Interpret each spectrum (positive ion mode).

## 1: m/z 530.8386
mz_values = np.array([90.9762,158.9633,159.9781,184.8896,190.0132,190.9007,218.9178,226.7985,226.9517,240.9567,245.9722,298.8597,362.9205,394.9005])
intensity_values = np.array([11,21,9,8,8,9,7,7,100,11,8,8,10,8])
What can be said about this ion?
Reads as inorganic or metal-containing ion. Observed at 853 s.

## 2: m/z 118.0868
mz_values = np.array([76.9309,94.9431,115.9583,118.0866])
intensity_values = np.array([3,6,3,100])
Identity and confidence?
Tentative composition C5H12NO2+. Observed at 878 s.

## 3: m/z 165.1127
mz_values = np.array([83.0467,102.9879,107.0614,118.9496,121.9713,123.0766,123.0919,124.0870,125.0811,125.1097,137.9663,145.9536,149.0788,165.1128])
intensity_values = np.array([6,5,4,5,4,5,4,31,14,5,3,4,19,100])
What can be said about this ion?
Tentative composition C8H13N4+. This scan alone may not settle the call. Observed at 870 s.

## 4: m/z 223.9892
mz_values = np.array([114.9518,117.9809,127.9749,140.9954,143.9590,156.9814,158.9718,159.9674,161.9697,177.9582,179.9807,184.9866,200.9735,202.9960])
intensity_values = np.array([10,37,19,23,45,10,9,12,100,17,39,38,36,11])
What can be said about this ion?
Reads as inorganic or metal-containing ion. Observed at 880 s.

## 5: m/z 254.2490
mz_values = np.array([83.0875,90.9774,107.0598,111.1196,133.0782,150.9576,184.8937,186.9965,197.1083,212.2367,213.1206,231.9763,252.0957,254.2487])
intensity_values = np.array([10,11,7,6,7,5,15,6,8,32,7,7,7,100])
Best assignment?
Tentative composition C16H32NO+. This scan alone may not settle the call. Observed at 850 s.

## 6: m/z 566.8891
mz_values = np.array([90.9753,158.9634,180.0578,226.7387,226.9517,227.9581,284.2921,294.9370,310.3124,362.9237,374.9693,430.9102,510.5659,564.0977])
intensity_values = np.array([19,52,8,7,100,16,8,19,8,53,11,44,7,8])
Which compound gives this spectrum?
Reads as inorganic or metal-containing ion. Observed at 874 s.

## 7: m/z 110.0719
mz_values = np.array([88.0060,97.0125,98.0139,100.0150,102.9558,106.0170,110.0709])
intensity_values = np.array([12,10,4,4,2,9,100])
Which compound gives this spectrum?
Tentative composition C5H8N3+. Observed at 873 s.

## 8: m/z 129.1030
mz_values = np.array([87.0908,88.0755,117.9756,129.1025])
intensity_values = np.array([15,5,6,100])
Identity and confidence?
The ion is C6H13N2O+. This scan alone may not settle the call. Observed at 876 s.

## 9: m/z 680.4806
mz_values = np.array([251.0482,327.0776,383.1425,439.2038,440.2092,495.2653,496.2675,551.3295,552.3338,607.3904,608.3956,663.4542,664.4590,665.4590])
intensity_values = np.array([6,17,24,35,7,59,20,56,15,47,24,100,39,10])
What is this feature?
[M+NH4]+ of C42H63O4P, probably Tris(2,4-di-tert-butylphenyl)phosphate, CC(C)(C)c1ccc(OP(=O)(Oc2ccc(C(C)(C)C)cc2C(C)(C)C)Oc2ccc(C(C)(C)C)cc2C(C)(C)C)c(C(C)(C)C)c1. Class: Organic phosphoric acids and derivatives. Observed at 858 s.
Peak assignments: 251.0482 C12H12O4P+ | 327.0776 C18H16O4P+ | 383.1425 C22H24O4P+ | 439.2038 C26H32O4P+ | 495.2653 C30H40O4P+ | 551.3295 C34H48O4P+ | 607.3904 C38H56O4P+ loss of C4H11N | 663.4542 C42H64O4P+ loss of NH3
Ranked candidates for C42H63O4P [M+NH4]+: Tris(2,4-di-tert-butylphenyl)phosphate, CC(C)(C)c1ccc(OP(=O)(Oc2ccc(C(C)(C)C)cc2C(C)(C)C)Oc2ccc(C(C)(C)C)cc2C(C)(C)C)c(C(C)(C)C)c1 (81%) | other (19%)

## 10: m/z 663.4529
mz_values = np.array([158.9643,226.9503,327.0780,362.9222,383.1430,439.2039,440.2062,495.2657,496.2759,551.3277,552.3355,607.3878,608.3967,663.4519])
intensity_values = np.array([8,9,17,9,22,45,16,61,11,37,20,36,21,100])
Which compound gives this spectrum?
[M+H]+ of C42H63O4P, probably Tris(2,4-di-tert-butylphenyl)phosphate, CC(C)(C)c1ccc(OP(=O)(Oc2ccc(C(C)(C)C)cc2C(C)(C)C)Oc2ccc(C(C)(C)C)cc2C(C)(C)C)c(C(C)(C)C)c1. Class: Organic phosphoric acids and derivatives. Observed at 860 s.
Peak assignments: 327.0780 C18H16O4P+ | 383.1430 C22H24O4P+ | 439.2039 C26H32O4P+ | 495.2657 C30H40O4P+ | 496.2759 C30H41O4P+• | 551.3277 C34H48O4P+ | 552.3355 C34H49O4P+• | 663.4519 C42H64O4P+ (precursor)
Ranked candidates for C42H63O4P [M+H]+: Tris(2,4-di-tert-butylphenyl)phosphate, CC(C)(C)c1ccc(OP(=O)(Oc2ccc(C(C)(C)C)cc2C(C)(C)C)Oc2ccc(C(C)(C)C)cc2C(C)(C)C)c(C(C)(C)C)c1 (80%) | other (20%)

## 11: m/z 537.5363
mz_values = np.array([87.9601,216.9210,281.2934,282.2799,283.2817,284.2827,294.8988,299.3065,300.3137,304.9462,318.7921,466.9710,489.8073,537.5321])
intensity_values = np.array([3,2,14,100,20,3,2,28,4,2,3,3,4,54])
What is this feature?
Formula candidates: C34H69N2O2+, score 0.13. Observed at 854 s.

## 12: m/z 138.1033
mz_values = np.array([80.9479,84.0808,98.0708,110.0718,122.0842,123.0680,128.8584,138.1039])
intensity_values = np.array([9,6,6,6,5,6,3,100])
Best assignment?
Ion C7H12N3+, likely [M+H]+ of C7H11N3; structure open. This scan alone may not settle the call. Observed at 864 s.
Peak assignments: 84.0808 C5H10N+ loss of C2H2N2 | 98.0708 C4H8N3+ loss of C3H4 | 110.0718 C5H8N3+ loss of C2H4 | 122.0842 C7H10N2+• | 138.1039 C7H12N3+ (precursor)

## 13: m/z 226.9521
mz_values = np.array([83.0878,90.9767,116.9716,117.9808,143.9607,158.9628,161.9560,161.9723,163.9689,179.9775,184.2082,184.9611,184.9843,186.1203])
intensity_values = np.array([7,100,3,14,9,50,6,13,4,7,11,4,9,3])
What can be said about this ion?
Reads as inorganic or metal-containing ion. Observed at 867 s.

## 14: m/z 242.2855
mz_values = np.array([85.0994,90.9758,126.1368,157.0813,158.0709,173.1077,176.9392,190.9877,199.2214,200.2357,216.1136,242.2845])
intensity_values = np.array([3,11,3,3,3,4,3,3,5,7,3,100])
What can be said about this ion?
The ion is C16H36N+. This scan alone may not settle the call. Observed at 877 s.

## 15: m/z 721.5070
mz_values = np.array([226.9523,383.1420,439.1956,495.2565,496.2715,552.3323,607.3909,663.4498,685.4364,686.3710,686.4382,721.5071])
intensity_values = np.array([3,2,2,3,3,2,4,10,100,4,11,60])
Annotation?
Tentative composition C44H70N2O4P+. Another ion of the same compound would help confirm this. Some main peaks are unassigned, so the spectrum may be mixed. Observed at 858 s.

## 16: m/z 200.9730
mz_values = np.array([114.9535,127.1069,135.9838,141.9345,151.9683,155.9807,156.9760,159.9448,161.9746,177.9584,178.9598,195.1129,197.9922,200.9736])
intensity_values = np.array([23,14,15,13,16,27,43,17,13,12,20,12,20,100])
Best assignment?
Reads as inorganic or metal-containing ion. Observed at 879 s.

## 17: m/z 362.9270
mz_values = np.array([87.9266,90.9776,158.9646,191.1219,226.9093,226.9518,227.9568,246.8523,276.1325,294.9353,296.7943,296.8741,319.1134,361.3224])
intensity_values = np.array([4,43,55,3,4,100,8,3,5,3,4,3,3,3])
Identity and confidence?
Reads as inorganic or metal-containing ion. Observed at 873 s.

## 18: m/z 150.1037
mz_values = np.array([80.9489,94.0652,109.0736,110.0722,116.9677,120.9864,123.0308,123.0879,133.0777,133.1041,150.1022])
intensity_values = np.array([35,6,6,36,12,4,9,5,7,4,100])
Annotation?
Tentative composition C8H12N3+. This scan alone may not settle the call. Observed at 849 s.

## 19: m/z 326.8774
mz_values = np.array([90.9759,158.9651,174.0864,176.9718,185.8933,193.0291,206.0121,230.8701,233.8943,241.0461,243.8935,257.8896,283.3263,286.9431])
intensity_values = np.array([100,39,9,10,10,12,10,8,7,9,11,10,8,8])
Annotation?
Reads as inorganic or metal-containing ion. Observed at 873 s.

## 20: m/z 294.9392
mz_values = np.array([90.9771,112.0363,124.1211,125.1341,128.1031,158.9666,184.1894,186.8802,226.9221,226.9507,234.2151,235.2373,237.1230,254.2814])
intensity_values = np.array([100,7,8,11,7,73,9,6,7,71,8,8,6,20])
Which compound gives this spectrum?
Reads as inorganic or metal-containing ion. Observed at 877 s.

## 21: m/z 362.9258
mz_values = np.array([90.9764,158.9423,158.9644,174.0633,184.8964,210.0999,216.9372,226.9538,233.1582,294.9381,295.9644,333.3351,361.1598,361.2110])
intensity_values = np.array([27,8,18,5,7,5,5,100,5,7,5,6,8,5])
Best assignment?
Reads as inorganic or metal-containing ion. Observed at 849 s.

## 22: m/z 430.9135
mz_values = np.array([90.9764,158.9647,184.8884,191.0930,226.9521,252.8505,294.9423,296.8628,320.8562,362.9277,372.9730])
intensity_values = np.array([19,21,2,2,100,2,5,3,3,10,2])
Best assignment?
Reads as inorganic or metal-containing ion. Observed at 870 s.

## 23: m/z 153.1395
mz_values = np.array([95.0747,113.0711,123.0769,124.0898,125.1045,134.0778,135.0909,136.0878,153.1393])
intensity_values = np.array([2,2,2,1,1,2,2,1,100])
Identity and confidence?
Tentative composition C9H17N2+. This scan alone may not settle the call. Observed at 877 s.

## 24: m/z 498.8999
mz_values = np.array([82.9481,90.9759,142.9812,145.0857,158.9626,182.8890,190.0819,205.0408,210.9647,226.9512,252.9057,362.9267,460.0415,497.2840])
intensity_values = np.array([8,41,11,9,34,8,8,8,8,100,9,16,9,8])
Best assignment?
Reads as inorganic or metal-containing ion. Observed at 865 s.

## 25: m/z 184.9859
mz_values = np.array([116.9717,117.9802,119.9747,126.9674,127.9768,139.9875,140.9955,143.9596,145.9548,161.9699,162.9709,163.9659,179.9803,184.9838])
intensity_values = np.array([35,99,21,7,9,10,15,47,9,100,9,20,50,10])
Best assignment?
Reads as inorganic or metal-containing ion. Observed at 879 s.

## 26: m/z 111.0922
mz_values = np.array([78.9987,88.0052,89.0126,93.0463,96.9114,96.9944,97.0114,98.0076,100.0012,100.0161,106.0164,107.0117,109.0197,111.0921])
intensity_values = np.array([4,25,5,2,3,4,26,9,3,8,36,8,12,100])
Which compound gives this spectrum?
Tentative composition C6H11N2+. This scan alone may not settle the call. Observed at 877 s.

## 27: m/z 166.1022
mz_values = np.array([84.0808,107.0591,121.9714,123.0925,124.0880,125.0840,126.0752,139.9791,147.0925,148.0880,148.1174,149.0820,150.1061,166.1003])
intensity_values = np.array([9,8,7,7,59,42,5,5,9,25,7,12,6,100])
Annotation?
Unassigned. Observed at 869 s.

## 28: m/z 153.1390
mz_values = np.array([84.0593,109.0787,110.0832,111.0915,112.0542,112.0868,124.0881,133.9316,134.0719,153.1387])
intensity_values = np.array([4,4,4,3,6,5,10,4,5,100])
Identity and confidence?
The ion is C9H17N2+. This scan alone may not settle the call. Observed at 850 s.

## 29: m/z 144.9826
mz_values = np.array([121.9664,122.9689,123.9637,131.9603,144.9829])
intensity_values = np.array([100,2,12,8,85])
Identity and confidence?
Reads as inorganic or metal-containing ion. Observed at 867 s.

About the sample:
Source: Citrus sinensis
Instrument: maXis 4G
Study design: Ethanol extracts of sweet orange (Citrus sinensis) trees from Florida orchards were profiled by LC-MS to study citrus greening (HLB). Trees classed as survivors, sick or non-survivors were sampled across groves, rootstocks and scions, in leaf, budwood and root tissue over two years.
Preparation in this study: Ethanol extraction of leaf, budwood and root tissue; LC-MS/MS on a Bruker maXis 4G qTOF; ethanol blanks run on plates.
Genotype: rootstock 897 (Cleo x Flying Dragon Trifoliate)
Strain: Ruby Red scion
Setting: orchard grove
Disease rating: 4
Material: Budwood
Health: Sick
Extract: ethanol
Title: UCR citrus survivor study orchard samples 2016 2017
